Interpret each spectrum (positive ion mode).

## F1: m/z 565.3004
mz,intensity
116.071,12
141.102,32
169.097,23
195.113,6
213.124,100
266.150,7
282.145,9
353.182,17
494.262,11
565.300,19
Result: Fragments with one fitting formula: 169.097 C8H13N2O2+, 141.102 C7H13N2O+, 116.071 C5H10NO2+. Formula: undetermined. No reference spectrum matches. Eluted at 1.5 min.

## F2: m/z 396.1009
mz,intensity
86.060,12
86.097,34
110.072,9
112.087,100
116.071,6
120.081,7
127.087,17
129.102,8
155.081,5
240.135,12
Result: Tentative formulas, best first: C20H18N3O4S+, score 0.62. The first would be C20H17N3O4S as [M+H]+. If C20H18N3O4S+: fragment formulas: 155.081 C7H11N2O2+, 127.087 C6H11N2O+, 120.081 C8H10N+, 116.071 C5H10NO2+, 112.087 C5H10N3+, 110.072 C5H8N3+, 86.060 C4H8NO+. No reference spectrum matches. Eluted at 2.2 min.

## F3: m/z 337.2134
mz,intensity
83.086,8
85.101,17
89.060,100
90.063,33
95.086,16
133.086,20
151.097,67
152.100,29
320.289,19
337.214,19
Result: Tentative composition C18H34KO3+. Another ion of the same compound would help confirm this. Eluted at 5.8 min.
Peak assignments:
337.214 C18H34KO3+ (precursor)
95.086 C7H11+
85.101 C6H13+
83.086 C6H11+

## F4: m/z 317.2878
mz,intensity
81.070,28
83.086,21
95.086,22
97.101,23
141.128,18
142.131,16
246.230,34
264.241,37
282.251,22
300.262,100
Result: Ion formula C18H38NO3+; adduct and structure open. What was isolated is the M+1 isotope of that ion. Eluted at 5.8 min.

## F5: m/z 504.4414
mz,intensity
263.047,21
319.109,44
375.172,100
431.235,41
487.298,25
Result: Ion C32H58NO3+, likely [M+NH4]+ of C32H54O3; structure open. Much of the strong signal is not assigned to this ion. Eluted at 6.7 min.

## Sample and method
Organism or sample type: Homo sapiens
Acquired on: Q Exactive
Clinical group: no disease reported
Extract: methanol-water (1:1)
Method: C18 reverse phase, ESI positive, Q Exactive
Material: tooth powder
Data set: phase2 1000 teeth
Keywords: Teeth, Stains
